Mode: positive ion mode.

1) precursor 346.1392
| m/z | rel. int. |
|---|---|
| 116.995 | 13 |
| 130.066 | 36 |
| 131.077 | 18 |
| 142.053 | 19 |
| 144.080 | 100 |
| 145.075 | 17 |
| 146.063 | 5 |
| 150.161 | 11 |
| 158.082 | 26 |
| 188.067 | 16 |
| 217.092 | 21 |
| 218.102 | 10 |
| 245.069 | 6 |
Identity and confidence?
By mass alone: 130.066 C9H8N+. Formula candidates: C13H26NNaO6P+ (score 0.10, explains 83%). Retention 2.2 min.

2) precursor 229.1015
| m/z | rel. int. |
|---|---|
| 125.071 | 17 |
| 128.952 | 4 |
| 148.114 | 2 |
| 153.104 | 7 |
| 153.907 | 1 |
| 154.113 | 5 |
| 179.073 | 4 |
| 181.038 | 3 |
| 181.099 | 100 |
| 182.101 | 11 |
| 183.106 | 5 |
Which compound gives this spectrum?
The ion is C10H17N2O2S+. Retention 2.3 min.

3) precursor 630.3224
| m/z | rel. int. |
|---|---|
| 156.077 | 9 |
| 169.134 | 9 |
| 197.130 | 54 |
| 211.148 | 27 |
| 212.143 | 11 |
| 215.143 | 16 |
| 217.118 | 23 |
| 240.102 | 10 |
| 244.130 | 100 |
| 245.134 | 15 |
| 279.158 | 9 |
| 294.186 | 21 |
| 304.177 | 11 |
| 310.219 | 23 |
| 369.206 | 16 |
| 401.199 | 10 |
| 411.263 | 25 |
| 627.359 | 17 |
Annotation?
Ion formula probably C30H44N7O8+. The call may need more than this one scan. Estimated probability 0.62. Retention 2.7 min.
Candidates for C30H43N7O8 [M+H]+, with the chance of each: 0.11 NCCCCC(NC(=O)C1CCC(=O)N1)C(=O)NC(Cc1ccccc1)C(=O)N1CCCC1C(=O)NC(CCC(N)=O)C(=O)O (in silico); 0.89 something else
Fragment ions: 156.077 = C6H10N3O2+; 169.134 = C9H17N2O+; 197.130 = C10H17N2O2+; 211.148 = C16H19+; 212.143 = C15H18N+; 215.143 = C15H19O+; 217.118 = C9H17N2O4+; 240.102 = C15H14NO2+

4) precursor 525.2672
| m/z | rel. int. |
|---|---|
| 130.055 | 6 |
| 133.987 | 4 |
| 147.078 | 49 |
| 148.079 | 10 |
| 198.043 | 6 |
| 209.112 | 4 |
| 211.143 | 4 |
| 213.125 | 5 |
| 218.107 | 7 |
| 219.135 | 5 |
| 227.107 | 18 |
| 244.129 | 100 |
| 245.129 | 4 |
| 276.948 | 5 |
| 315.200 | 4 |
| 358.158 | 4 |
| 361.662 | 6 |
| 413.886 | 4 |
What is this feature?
Likely formula C23H36N6O8 ([M+H]+, ion C23H37N6O8+). Estimated probability 0.84. Retention 2.7 min.
Candidates for C23H36N6O8 [M+H]+, with the chance of each: 0.06 CC(C)CC(NC(=O)CNC(=O)C1CCC(=O)N1)C(=O)N1CCCC1C(=O)NC(CCC(N)=O)C(=O)O (in silico); 0.04 CCC(C)C(NC(=O)CNC(=O)C1CCC(=O)N1)C(=O)N1CCCC1C(=O)NC(CCC(N)=O)C(=O)O (in silico); 0.90 something else
Fragment ions: 213.125 = C10H17N2O3+; 227.107 = C15H15O2+; 244.129 = C10H18N3O4+; 358.158 = C15H24N3O7+

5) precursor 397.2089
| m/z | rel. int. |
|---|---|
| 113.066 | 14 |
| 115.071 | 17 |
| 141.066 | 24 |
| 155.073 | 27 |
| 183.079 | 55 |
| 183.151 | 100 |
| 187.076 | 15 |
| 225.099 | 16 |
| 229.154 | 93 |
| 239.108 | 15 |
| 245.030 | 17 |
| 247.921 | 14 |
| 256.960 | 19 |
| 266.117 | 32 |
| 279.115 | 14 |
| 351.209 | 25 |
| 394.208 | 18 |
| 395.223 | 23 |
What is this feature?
The ion is C18H29N4O6+. A better scan would help confirm this. Retention 2.8 min.

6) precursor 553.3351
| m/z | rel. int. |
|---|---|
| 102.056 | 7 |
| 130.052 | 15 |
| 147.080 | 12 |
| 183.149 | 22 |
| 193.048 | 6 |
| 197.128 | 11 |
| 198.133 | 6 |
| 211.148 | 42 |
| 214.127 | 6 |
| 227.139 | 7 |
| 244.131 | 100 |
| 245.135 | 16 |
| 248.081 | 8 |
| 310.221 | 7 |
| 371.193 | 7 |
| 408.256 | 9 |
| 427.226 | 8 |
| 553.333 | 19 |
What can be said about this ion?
Ion formula probably C26H45N6O7+. Estimated probability 0.57. Retention 2.8 min.
Candidates for C26H44N6O7 [M+H]+, with the chance of each: 0.21 CC(C)CC(N)C(=O)N1CCCC1C(=O)NC(C(=O)N1CCCC1C(=O)NC(CCC(N)=O)C(=O)O)C(C)C; 0.79 something else
Fragment ions: 102.056 = C4H8NO2+; 147.080 = C10H11O+; 183.149 = C10H19N2O+; 197.128 = C10H17N2O2+; 211.148 = C16H19+; 227.139 = C11H19N2O3+; 248.081 = C15H10N3O+; 371.193 = C16H27N4O6+; 553.333 = C26H45N6O7+ precursor

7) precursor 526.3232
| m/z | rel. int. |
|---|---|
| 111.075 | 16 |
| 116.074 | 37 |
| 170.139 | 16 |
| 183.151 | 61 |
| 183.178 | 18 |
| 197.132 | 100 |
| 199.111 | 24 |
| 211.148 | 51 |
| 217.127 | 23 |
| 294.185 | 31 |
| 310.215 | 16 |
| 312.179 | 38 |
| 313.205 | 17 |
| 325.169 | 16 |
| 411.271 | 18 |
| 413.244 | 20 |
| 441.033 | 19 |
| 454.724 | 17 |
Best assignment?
Ion formula probably C25H44N5O7+. Estimated probability 0.54. Retention 2.8 min.
Fragment ions: 170.139 = C7H16N5+; 197.132 = C15H17+; 199.111 = C14H15O+; 211.148 = C16H19+; 310.215 = C16H28N3O3+; 325.169 = C11H25N4O7+; 413.244 = C24H33N2O4+

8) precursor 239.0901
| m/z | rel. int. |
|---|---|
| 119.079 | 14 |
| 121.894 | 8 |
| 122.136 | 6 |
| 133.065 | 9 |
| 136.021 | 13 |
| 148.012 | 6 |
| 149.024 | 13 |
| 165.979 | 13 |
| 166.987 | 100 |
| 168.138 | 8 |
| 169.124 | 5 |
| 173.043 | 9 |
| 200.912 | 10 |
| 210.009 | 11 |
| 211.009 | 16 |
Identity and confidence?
Ion formula probably C10H16NaO5+. Another ion of the same compound would help confirm this. Much of the strong signal is not assigned to this ion. Retention 3.0 min.

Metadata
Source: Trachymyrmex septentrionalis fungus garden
Instrument: maXis
Preparation in this study: Fungus gardens extracted with dichloromethane:methanol 2:1; UltiMate 3000 UPLC, Kinetex C18 1.7 um 50x2.1 mm column, maXis Q-TOF, ESI positive.
Run details: method: reverse phase C18, ESI positive, maXis Q-TOF; material: fungus garden; latitude and longitude as deposited: 34.68 N, 78.60 W; extract: dichloromethane-methanol 2:1
Dataset: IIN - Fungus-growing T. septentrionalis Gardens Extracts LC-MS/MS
